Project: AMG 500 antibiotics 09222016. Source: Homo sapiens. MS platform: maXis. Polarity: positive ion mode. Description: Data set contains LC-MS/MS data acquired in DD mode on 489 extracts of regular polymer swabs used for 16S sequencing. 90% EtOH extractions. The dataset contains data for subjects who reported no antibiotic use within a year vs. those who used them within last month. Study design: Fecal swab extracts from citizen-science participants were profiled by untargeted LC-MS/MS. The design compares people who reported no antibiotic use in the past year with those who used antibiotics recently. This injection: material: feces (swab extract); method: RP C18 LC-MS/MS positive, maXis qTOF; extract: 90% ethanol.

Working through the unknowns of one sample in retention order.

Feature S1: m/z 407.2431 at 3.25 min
strong (>30%): 325.2163 [C22H29O2+ (CH6O4 lost)] 353.2104 [C23H29O3+ (3 H2O lost)] 371.2215 [C23H31O4+ (2 H2O lost)] 389.2330
medium (5-30%): 105.0687 [C8H9+] 121.0996 129.0712 133.0837 135.0818 145.1012 [C11H13+] 157.1010 [C12H13+] 169.0993 171.1131 173.1341 183.1185 195.1168 [C15H15+] 197.1322 [C15H17+] 199.1481 [C15H19+] 231.1357 243.1427 245.1564 249.1541 307.2042 [C22H27O+] 326.2227 [C22H30O2+•] 335.2029 336.1996 343.2233 351.2335 354.2147 372.2263 387.2073 390.2373
weak (<5%): 123.0808 [C8H11O+] 131.0857 [C10H11+] 209.1334 211.1505
Assignment: Likely formula C23H34O6 ([M+H]+, ion C23H35O6+).
Chance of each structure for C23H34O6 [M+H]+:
  12beta-hydroxycoroglaucigenin, CC12C(O)CC3C(CCC4CC(O)CCC43CO)C1(O)CCC2C1=CC(=O)OC1 (0.14)
  CC12CCC3C(CCC4(O)CC(O)CCC34C=O)C1(O)CCC2C1COC(=O)C1 (0.05)
  none of these (0.81)

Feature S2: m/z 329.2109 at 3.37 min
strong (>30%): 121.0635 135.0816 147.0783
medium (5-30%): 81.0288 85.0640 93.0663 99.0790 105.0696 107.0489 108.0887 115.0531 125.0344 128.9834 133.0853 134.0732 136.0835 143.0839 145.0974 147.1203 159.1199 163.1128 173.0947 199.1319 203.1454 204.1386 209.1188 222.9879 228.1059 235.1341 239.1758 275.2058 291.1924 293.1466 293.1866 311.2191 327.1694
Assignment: The ion is C21H29O3+.

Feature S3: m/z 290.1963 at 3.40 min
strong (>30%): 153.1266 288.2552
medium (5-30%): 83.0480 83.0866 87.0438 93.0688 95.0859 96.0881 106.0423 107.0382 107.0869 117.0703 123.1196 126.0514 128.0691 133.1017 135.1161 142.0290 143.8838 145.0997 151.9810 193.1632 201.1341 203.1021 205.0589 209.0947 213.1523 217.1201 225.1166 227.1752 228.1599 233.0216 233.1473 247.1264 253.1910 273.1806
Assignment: The ion is C14H28NO5+.

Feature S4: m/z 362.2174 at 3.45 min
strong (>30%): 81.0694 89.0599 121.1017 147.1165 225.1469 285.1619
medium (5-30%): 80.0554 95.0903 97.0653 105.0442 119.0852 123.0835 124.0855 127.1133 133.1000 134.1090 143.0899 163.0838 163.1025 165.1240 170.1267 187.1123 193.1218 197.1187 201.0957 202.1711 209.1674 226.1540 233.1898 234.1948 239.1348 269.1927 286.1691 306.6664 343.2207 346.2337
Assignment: Tentative composition C17H32NO7+.

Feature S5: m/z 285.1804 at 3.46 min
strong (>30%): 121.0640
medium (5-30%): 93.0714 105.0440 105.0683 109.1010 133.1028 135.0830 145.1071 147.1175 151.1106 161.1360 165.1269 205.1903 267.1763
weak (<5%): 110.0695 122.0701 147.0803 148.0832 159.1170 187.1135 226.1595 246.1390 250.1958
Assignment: By mass alone: 165.1269 C11H17O+, 121.0640 C8H9O+, 109.1010 C8H13+. Formula: undetermined. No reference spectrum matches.

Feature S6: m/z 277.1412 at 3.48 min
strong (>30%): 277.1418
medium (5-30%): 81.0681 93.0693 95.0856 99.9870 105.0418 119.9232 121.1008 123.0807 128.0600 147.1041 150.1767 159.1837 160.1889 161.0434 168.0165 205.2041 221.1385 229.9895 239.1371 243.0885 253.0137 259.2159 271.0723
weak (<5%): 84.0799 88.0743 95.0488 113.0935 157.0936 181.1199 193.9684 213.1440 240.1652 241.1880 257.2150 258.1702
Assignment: By mass alone: 121.1008 C9H13+, 95.0856 C7H11+, 95.0488 C6H7O+, 93.0693 C7H9+. Formula: undetermined. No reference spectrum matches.

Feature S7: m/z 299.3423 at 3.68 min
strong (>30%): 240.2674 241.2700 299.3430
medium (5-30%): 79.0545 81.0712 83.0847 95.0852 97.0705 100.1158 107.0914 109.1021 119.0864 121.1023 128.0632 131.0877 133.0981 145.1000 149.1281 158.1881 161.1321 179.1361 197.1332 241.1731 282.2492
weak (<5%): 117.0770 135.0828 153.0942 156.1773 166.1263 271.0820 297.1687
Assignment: Losses from the precursor: C3H9N to 240.2674. By mass alone: 95.0852 C7H11+, 79.0545 C6H7+. Formula: undetermined. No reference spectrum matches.

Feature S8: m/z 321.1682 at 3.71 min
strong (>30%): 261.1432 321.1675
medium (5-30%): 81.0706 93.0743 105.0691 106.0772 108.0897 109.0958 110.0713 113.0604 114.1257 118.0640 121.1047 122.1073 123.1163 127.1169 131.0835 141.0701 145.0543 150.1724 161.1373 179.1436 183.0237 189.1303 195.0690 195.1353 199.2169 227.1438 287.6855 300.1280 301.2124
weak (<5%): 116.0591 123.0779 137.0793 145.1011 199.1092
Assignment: Tentative composition C16H26NaO5+. This scan alone may not settle the call.

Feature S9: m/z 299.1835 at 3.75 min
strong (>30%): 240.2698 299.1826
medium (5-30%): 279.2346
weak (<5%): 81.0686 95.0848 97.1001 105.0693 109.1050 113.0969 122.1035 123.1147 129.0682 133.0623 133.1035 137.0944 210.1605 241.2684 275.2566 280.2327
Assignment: By mass alone: 105.0693 C8H9+, 95.0848 C7H11+. Formula: undetermined. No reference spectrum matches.

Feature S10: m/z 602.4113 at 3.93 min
strong (>30%): 171.1379 [C10H19O2+]
medium (5-30%): 89.0591 [C4H9O2+] 133.0857 [C6H13O3+] 172.1408 177.1118 [C8H17O4+] 585.3836 [C28H57O12+ (NH3 lost)] 602.4103 [C28H60NO12+ precursor]
Assignment: Tentatively CCCCCCCC(=O)OCCOCCOCCOCCOCCOCCOCCOCCOCCOCCO (C28H56O12, [M+NH4]+).
Chance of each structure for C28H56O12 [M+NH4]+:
  CCCCCCCC(=O)OCCOCCOCCOCCOCCOCCOCCOCCOCCOCCO (0.59)
  CCCCC(CC)C(=O)OCCOCCOCCOCCOCCOCCOCCOCCOCCOCCO (0.19)
  none of these (0.22)

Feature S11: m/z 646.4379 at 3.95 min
strong (>30%): 171.1381 [C10H19O2+ (piece *CCOC(=O)CCCCCCC)]
medium (5-30%): 89.0593 [C4H9O2+ (piece *CCOCCO)] 133.0861 [C6H13O3+ (piece *CCOCCOCCO)] 172.1411 177.1112 [C8H17O4+ (piece *CCOCCOCCOCCO)] 629.4117 646.4371 [C30H64NO13+ precursor]
weak (<5%): 303.2156 [C16H31O5+ (piece *CCOCCOCCOCCOC(=O)CCCCCCC)]
Assignment: Likely CCCCCCCC(=O)OCCOCCOCCOCCOCCOCCOCCOCCOCCOCCOCCO (C30H60O13, [M+NH4]+).
Chance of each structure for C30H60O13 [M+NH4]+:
  CCCCCCCC(=O)OCCOCCOCCOCCOCCOCCOCCOCCOCCOCCOCCO (0.73)
  CCCCC(CC)C(=O)OCCOCCOCCOCCOCCOCCOCCOCCOCCOCCOCCO (0.07)
  none of these (0.20)

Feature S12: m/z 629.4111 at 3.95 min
strong (>30%): 171.1379 [C10H19O2+]
medium (5-30%): 89.0587 [C4H9O2+] 133.0860 [C6H13O3+] 172.1412
weak (<5%): 177.1129
Assignment: Tentatively CCCCCCCC(=O)OCCOCCOCCOCCOCCOCCOCCOCCOCCOCCOCCO (C30H60O13, [M+H]+). Class: Fatty Acyls.
Chance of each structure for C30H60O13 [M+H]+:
  CCCCCCCC(=O)OCCOCCOCCOCCOCCOCCOCCOCCOCCOCCOCCO (0.68)
  CCCCC(CC)C(=O)OCCOCCOCCOCCOCCOCCOCCOCCOCCOCCOCCO (0.07)
  none of these (0.25)

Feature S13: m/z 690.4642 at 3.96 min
strong (>30%): 171.1383 [C10H19O2+ (piece *CCOC(=O)CCCCCCC)]
medium (5-30%): 89.0588 [C4H9O2+ (piece *CCOCCO)] 133.0859 [C6H13O3+ (piece *CCOCCOCCO)] 172.1419 673.4387 690.4641 [C32H68NO14+ precursor]
weak (<5%): 177.1112 [C8H17O4+ (piece *CCOCCOCCOCCO)]
Assignment: Likely CCCCCCCC(=O)OCCOCCOCCOCCOCCOCCOCCOCCOCCOCCOCCOCCO (C32H64O14, [M+NH4]+). Class: Fatty Acyls.
Chance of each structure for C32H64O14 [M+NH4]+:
  CCCCCCCC(=O)OCCOCCOCCOCCOCCOCCOCCOCCOCCOCCOCCOCCO (0.78)
  none of these (0.22)

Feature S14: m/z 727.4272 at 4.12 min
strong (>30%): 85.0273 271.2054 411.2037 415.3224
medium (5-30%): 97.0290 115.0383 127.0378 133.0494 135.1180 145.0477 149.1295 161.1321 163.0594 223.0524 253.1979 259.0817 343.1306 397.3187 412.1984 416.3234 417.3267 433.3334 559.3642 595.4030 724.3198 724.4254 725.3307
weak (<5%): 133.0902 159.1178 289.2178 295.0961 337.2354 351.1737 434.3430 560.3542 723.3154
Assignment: The ion is C38H63O13+.

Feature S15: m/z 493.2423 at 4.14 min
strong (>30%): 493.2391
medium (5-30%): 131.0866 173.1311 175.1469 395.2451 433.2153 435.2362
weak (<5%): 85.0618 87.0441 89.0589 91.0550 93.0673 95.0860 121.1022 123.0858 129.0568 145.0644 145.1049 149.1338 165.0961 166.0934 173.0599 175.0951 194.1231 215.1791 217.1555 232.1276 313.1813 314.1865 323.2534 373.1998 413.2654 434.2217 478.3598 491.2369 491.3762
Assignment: By mass alone: 89.0589 C4H9O2+, 87.0441 C4H7O2+. Often a marker: 89.0589 (polyethylene glycol unit); isomers are possible. Formula: undetermined. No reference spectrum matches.
